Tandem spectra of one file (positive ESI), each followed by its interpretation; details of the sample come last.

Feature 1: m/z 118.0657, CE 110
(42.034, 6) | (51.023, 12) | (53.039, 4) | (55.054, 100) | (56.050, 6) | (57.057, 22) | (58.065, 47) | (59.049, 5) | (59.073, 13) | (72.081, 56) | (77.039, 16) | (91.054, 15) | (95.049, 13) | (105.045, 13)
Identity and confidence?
The ion is C8H8N+.

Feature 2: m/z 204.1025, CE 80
(91.055, 54) (C7H7+ loss of C5H7NO2) | (103.054, 85) (C8H7+ loss of C4H7NO2) | (105.070, 100) (C8H9+ loss of C4H5NO2) | (118.065, 61) (C8H8N+ loss of C4H6O2) | (130.065, 93) (C9H8N+ loss of C3H6O2) | (131.069, 47)
What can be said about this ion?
Ion C12H14NO2+, likely [M+H]+ of C12H13NO2; structure open.

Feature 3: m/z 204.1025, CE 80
(56.050, 46) (C3H6N+ loss of C9H8O2) | (59.060, 41) | (89.059, 43) | (91.054, 91) (C7H7+ loss of C5H7NO2) | (118.066, 54) (C8H8N+ loss of C4H6O2) | (130.066, 100) (C9H8N+ loss of C3H6O2) | (142.066, 49) (C10H8N+ loss of C2H6O2) | (146.060, 51) (C9H8NO+ loss of C3H6O) | (198.764, 38)
What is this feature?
Ion C12H14NO2+, likely [M+H]+ of C12H13NO2; structure open. A better scan would help confirm this.

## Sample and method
Sample origin: Bacteroides uniformis
Mass spectrometer: Thermo Orbitrap Exploris 480
Medium: tryptic soy broth
Material: culture supernatant
Strain: strain F3
Run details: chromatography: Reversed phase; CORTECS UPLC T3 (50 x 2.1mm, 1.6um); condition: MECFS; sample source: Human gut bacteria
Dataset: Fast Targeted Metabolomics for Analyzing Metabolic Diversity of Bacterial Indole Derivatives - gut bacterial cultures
